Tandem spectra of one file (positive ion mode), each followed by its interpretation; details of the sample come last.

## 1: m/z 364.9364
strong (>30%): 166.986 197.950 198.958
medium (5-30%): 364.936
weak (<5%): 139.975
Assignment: Likely inorganic or metal-containing ion. Estimated probability 0.80. tR 648 s.

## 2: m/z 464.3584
strong (>30%): 74.097
medium (5-30%): 57.071 [C4H9+] 171.138 [C10H19O2+]
Assignment: Ion formula probably C24H50NO7+. Estimated probability 0.84. tR 648 s.

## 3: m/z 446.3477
strong (>30%): 57.071 [C4H9+] 74.097 [C4H12N+] 171.138 [C10H19O2+]
medium (5-30%): 124.022 128.143 [C8H18N+] 130.159 [C8H20N+] 133.065 [C9H9O+] 134.060 [C8H8NO+] 156.139 [C9H18NO+] 167.994 217.125 223.090 279.153 316.987
Assignment: Ion formula probably C24H48NO6+. Another ion of the same compound would help confirm this. Estimated probability 0.79. tR 650 s.

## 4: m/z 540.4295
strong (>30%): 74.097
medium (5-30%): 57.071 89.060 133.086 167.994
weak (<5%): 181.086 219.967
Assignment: Fragments with one fitting formula: 133.086 C6H13O3+, 89.060 C4H9O2+, 74.097 C4H12N+, 57.071 C4H9+. No confident formula. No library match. tR 651 s.

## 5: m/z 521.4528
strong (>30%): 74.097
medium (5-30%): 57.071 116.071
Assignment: Fragments with one fitting formula: 116.071 C5H10NO2+, 74.097 C4H12N+. Tentative formulas, best first: C28H61N2O6+ (85% of fragment height). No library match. tR 652 s.

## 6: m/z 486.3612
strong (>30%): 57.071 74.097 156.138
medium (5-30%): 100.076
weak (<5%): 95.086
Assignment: Fragments with one fitting formula: 156.138 C9H18NO+, 100.076 C5H10NO+, 74.097 C4H12N+. No confident formula. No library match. tR 653 s.

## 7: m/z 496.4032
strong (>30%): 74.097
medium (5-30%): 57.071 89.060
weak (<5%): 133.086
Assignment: Fragments with one fitting formula: 89.060 C4H9O2+, 74.097 C4H12N+. No confident formula. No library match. tR 653 s.

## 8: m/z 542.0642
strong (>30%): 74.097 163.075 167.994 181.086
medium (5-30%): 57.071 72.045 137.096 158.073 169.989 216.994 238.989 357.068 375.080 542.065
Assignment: Fragments with one fitting formula: 137.096 C9H13O+, 74.097 C4H12N+, 72.045 C3H6NO+. No confident formula. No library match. tR 653 s.

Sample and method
Instrument: Q Exactive HF
Preparation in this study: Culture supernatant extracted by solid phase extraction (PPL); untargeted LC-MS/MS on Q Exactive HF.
Run details: material: culture supernatant; extract: solid phase extraction (PPL)
Project: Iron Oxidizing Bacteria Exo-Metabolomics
